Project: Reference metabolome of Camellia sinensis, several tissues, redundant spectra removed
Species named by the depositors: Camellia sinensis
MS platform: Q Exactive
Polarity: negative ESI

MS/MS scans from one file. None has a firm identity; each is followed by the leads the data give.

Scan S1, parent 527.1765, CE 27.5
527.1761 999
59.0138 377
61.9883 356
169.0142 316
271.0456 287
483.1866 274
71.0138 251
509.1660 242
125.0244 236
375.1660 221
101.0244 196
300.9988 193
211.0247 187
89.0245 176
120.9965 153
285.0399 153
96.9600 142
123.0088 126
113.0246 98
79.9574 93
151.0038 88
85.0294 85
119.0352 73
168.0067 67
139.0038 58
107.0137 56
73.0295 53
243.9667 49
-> Tentative composition C24H31O13-.
Peaks: 527.1761 precursor; 509.1660 C24H29O12- loss of H2O; 483.1866 C23H31O11- loss of CO2; 375.1660 C17H27O9- loss of C7H4O4; 271.0456 C11H11O8-; 211.0247 C9H7O6-; 169.0142 C7H5O5-; 168.0067 C7H4O5-•; 125.0244 C6H5O3-; 119.0352 C4H7O4-; 113.0246 C5H5O3-; 101.0244 C4H5O3-; 89.0245 C3H5O3-; 85.0294 C4H5O2-; 73.0295 C3H5O2-; 71.0138 C3H3O2-; 59.0138 C2H3O2-

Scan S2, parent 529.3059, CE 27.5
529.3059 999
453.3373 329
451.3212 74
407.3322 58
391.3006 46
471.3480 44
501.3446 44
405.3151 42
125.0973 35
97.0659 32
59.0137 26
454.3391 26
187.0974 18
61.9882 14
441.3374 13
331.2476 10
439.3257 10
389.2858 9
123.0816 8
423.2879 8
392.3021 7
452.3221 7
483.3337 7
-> Fragments with one fitting formula: 125.0973 C8H13O-, 97.0659 C6H9O-, 59.0137 C2H3O2-.

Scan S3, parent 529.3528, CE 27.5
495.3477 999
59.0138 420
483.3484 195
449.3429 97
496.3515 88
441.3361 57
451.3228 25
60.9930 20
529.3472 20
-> Ion formula C32H49O6-; adduct and structure open.

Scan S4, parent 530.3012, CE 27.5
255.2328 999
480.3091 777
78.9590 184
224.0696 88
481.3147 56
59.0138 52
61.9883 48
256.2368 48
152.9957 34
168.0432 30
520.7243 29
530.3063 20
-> Probably LPC 16:0, C24H50NO7P, as [M+Cl]-.
Peaks: 530.3063 precursor; 255.2328 C16H31O2-; 59.0138 C2H3O2-

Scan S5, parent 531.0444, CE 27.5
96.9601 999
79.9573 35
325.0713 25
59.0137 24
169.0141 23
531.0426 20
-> Formula candidates: C20H19O15S- (95% of fragment height). If right, neutral C20H20O15S, [M-H]-.

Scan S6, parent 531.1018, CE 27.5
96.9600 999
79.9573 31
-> Reads as inorganic or metal-containing ion.

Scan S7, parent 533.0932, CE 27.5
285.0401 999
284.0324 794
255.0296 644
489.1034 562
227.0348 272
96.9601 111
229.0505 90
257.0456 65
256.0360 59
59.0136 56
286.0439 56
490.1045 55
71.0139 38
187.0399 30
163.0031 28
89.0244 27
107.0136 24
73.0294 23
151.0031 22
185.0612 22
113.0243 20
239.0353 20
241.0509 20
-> Tentatively UNII-Y21Y84KXUM, O=C(O)CC(=O)OCC1OC(Oc2c(-c3ccc(O)cc3)oc3cc(O)cc(O)c3c2=O)C(O)C(O)C1O or a related isomer (C24H22O14, [M-H]-). Likely class: Flavonoids.
Peaks: 489.1034 C23H21O12- loss of CO2; 285.0401 C15H9O6-; 284.0324 C15H8O6-•; 257.0456 C14H9O5-; 229.0505 C13H9O4-; 227.0348 C13H7O4-; 59.0136 C2H3O2-
Chance of each structure for C24H22O14 [M-H]-: UNII-Y21Y84KXUM, O=C(O)CC(=O)OCC1OC(Oc2c(-c3ccc(O)cc3)oc3cc(O)cc(O)c3c2=O)C(O)C(O)C1O 35%; O=C(O)CC(=O)OC1C(CO)OC(Oc2c(-c3ccc(O)cc3)oc3cc(O)cc(O)c3c2=O)C(O)C1O 8%; O=C(O)CC(=O)OC1C(O)C(CO)OC(Oc2c(-c3ccc(O)cc3)oc3cc(O)cc(O)c3c2=O)C1O 7%; none of these 50%

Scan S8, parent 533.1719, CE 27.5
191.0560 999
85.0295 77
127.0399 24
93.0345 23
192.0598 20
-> Tentative composition C19H33O17-.
Peaks: 191.0560 C7H11O6-; 85.0295 C4H5O2-

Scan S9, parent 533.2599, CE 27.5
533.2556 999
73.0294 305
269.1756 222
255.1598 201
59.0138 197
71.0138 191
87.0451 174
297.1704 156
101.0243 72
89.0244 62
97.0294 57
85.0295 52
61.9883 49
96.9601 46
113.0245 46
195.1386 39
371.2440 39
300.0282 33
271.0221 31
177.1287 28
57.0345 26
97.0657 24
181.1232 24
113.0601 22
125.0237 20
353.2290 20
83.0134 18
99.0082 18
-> Fragments with one fitting formula: 113.0245 C5H5O3-, 101.0243 C4H5O3-, 97.0294 C5H5O2-, 89.0244 C3H5O3-, 87.0451 C4H7O2-, 85.0295 C4H5O2-, 83.0134 C4H3O2-, 73.0294 C3H5O2-, 71.0138 C3H3O2-, 59.0138 C2H3O2-, 57.0345 C3H5O-. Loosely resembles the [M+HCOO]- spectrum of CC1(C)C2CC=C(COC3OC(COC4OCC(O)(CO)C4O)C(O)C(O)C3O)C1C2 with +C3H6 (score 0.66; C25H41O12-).

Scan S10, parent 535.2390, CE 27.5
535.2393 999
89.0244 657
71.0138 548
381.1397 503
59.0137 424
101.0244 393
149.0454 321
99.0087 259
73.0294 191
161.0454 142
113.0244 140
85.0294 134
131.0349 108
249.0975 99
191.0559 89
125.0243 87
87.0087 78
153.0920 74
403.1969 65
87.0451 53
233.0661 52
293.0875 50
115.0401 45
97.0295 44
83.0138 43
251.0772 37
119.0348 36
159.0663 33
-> Likely formula C24H40O13 ([M-H]-, ion C24H39O13-).
Peaks: 535.2393 precursor; 403.1969 C19H31O9- loss of C5H8O4; 381.1397 C15H25O11- loss of C9H14O2; 293.0875 C11H17O9-; 251.0772 C9H15O8-; 249.0975 C10H17O7-; 191.0559 C7H11O6-; 161.0454 C6H9O5-; 159.0663 C7H11O4-; 153.0920 C9H13O2-; 149.0454 C5H9O5-; 131.0349 C5H7O4-; 125.0243 C6H5O3-; 119.0348 C4H7O4-; 115.0401 C5H7O3-; 113.0244 C5H5O3-; 101.0244 C4H5O3-; 99.0087 C4H3O3-; 97.0295 C5H5O2-; 89.0244 C3H5O3-; 87.0451 C4H7O2-; 87.0087 C3H3O3-; 85.0294 C4H5O2-; 83.0138 C4H3O2-; 73.0294 C3H5O2-; 71.0138 C3H3O2-; 59.0137 C2H3O2-

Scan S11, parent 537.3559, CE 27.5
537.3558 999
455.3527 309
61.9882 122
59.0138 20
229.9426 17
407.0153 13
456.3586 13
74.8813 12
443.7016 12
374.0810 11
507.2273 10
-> Fragments with one fitting formula: 59.0138 C2H3O2-.

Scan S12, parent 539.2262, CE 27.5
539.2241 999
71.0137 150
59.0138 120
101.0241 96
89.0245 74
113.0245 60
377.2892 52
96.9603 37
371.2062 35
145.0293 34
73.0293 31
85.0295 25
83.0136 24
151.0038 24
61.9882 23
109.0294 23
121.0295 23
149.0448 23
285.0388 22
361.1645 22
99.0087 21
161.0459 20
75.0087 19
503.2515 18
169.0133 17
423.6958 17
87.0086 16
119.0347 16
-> Neutral losses: HCl to 503.2515. Fragments with one fitting formula: 161.0459 C6H9O5-, 113.0245 C5H5O3-, 109.0294 C6H5O2-, 101.0241 C4H5O3-, 99.0087 C4H3O3-, 89.0245 C3H5O3-, 87.0086 C3H3O3-, 85.0295 C4H5O2-, 83.0136 C4H3O2-, 75.0087 C2H3O3-, 73.0293 C3H5O2-, 71.0137 C3H3O2-, 59.0138 C2H3O2-. Formula candidates: C26H39N2O6S2- (91% of fragment height). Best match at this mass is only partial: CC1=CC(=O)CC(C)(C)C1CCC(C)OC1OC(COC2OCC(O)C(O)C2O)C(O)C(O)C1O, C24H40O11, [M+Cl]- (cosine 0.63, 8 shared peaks).

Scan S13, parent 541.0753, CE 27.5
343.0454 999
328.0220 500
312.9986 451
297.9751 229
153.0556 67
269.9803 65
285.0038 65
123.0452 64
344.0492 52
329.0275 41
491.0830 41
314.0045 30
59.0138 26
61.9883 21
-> Tentatively TMEG, COc1cc2c(=O)oc3c(OC)c(OC4OC(CO)C(O)C(O)C4O)cc4c(=O)oc(c1OC)c2c34 or a related isomer (C23H22O13, [M+Cl]-).
Peaks: 491.0830 C22H19O13- loss of CH3Cl; 297.9751 C8H7ClO10-•; 153.0556 C8H9O3-; 123.0452 C7H7O2-

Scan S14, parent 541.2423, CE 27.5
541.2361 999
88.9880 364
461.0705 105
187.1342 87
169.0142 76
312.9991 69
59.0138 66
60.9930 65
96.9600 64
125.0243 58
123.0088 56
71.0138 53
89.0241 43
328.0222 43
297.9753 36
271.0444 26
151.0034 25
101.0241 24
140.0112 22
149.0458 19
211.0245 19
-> Fragments with one fitting formula: 149.0458 C5H9O5-, 101.0241 C4H5O3-, 89.0241 C3H5O3-, 71.0138 C3H3O2-, 59.0138 C2H3O2-.

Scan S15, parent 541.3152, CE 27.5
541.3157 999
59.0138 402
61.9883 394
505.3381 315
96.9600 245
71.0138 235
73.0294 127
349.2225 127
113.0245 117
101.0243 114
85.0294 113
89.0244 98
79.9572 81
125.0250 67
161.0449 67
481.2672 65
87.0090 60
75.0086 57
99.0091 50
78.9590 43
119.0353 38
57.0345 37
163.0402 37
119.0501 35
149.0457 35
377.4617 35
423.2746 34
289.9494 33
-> Neutral losses: HCl to 505.3381. Fragments with one fitting formula: 125.0250 C6H5O3-, 119.0353 C4H7O4-, 113.0245 C5H5O3-, 101.0243 C4H5O3-, 99.0091 C4H3O3-, 89.0244 C3H5O3-, 87.0090 C3H3O3-, 85.0294 C4H5O2-, 75.0086 C2H3O3-, 73.0294 C3H5O2-, 71.0138 C3H3O2-, 59.0138 C2H3O2-, 57.0345 C3H5O-.

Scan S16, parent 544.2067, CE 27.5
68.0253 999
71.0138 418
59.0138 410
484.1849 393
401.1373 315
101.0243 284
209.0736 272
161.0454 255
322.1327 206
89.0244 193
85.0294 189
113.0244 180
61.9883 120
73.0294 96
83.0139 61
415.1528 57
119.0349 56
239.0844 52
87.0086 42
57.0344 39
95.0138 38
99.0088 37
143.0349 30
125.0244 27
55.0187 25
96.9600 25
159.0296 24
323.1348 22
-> Fragments with one fitting formula: 113.0244 C5H5O3-, 101.0243 C4H5O3-, 89.0244 C3H5O3-, 85.0294 C4H5O2-, 83.0139 C4H3O2-, 73.0294 C3H5O2-, 71.0138 C3H3O2-, 68.0253 C2H2N3-, 59.0138 C2H3O2-. Formula candidates: C23H35N3O10P- (100% of fragment height).

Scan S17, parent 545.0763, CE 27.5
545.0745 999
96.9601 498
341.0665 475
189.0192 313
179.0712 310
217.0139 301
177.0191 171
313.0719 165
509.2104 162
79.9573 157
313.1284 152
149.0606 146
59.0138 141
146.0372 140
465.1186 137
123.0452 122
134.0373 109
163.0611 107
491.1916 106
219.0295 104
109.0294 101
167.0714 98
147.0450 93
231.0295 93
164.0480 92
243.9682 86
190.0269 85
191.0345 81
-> Fragments with one fitting formula: 123.0452 C7H7O2-, 109.0294 C6H5O2-, 59.0138 C2H3O2-. Formula candidates: C25H21O12S- (88% of fragment height).

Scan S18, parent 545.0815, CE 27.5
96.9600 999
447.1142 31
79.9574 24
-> Reads as inorganic or metal-containing ion.

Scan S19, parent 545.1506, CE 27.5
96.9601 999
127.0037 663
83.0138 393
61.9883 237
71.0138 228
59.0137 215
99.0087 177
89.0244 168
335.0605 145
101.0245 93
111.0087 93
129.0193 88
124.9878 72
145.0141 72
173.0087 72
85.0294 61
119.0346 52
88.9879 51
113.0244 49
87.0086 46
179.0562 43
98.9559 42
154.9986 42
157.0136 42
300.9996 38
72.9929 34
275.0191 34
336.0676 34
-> Tentative composition C23H29O15-.
Peaks: 179.0562 C6H11O6-; 173.0087 C6H5O6-; 157.0136 C6H5O5-; 145.0141 C5H5O5-; 129.0193 C5H5O4-; 127.0037 C5H3O4-; 119.0346 C4H7O4-; 113.0244 C5H5O3-; 111.0087 C5H3O3-; 101.0245 C4H5O3-; 99.0087 C4H3O3-; 89.0244 C3H5O3-; 88.9879 C2HO4-; 87.0086 C3H3O3-; 85.0294 C4H5O2-; 83.0138 C4H3O2-; 71.0138 C3H3O2-; 59.0137 C2H3O2-
